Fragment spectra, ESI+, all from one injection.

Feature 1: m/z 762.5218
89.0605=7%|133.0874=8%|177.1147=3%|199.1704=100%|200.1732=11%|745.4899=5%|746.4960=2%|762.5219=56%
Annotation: Best ion formula, uncertain: C36H76NO15+. This ion alone may not settle the call. RT 337 s.

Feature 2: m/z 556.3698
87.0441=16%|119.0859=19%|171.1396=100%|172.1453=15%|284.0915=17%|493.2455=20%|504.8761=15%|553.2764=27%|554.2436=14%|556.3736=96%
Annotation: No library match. No formula scored well. Low-mass fragments fit 119.0859 C9H11+, 87.0441 C4H7O2+. RT 331 s.

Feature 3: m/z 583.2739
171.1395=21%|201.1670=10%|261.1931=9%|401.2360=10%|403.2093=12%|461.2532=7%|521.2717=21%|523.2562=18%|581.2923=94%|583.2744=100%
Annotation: Best ion formula, uncertain: C27H44NaO12+. A better scan would help confirm this. RT 330 s.

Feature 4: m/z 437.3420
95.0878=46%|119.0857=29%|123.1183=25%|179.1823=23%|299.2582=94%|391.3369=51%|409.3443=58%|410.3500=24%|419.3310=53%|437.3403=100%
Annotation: Best ion formula, uncertain: C30H45O2+. RT 331 s.

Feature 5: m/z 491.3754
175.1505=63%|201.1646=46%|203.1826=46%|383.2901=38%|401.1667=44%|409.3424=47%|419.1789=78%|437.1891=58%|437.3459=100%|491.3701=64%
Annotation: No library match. No formula scored well. RT 331 s.

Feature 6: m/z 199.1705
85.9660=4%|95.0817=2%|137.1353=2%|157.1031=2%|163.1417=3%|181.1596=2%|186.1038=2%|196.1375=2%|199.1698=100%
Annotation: Composition C12H23O2+; not identified further. A better scan would help confirm this. RT 335 s.

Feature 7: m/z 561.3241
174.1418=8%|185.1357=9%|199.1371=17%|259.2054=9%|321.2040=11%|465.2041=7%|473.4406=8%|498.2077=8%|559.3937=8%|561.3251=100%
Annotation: Best ion formula, uncertain: C26H50NaO11+. A better scan would help confirm this. RT 330 s.

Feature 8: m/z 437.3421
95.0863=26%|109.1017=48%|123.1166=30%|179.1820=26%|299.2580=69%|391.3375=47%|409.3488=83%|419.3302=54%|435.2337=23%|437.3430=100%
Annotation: Best ion formula, uncertain: C30H45O2+. RT 333 s.

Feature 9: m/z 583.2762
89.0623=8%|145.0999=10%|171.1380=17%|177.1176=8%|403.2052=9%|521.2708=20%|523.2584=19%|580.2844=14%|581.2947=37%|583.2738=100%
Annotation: Best ion formula, uncertain: C27H44NaO12+. A better scan would help confirm this. RT 328 s.

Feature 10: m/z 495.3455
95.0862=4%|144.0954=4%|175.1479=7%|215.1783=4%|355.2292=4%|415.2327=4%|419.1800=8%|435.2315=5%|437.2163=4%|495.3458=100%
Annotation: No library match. No formula scored well. Low-mass fragments fit 95.0862 C7H11+. RT 332 s.

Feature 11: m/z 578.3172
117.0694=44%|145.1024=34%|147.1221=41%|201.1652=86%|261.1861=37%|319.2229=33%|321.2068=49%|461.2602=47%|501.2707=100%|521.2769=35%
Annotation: Best ion formula, uncertain: C27H48NO12+. A better scan would help confirm this. RT 329 s.

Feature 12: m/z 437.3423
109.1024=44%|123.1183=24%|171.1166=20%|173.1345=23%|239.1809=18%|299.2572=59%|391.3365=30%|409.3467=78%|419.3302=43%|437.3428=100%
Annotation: Best ion formula, uncertain: C30H45O2+. RT 332 s.

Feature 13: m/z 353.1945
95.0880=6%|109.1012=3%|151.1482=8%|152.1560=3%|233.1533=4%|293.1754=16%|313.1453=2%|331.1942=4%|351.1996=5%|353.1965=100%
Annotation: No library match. No formula scored well. Low-mass fragments fit 151.1482 C11H19+, 109.1012 C8H13+. RT 334 s.

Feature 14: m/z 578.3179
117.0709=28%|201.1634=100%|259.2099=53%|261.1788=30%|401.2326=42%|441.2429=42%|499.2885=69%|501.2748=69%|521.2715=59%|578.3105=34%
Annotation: Best ion formula, uncertain: C27H48NO12+. A better scan would help confirm this. RT 330 s.

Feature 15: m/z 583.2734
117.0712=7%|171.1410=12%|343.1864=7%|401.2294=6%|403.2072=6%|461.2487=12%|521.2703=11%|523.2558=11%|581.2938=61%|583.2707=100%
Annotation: Best ion formula, uncertain: C27H44NaO12+. A better scan would help confirm this. RT 329 s.

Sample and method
Species: Homo sapiens
Acquired on: maXis impact HD
Study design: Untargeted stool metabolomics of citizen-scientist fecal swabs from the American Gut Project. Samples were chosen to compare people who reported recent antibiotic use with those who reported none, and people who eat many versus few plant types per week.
Material: stool (fecal swab)
Extract: 90% ethanol-water
Method: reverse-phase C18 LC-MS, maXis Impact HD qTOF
Study: American Gut Phase 1 - Metabolomics
MassIVE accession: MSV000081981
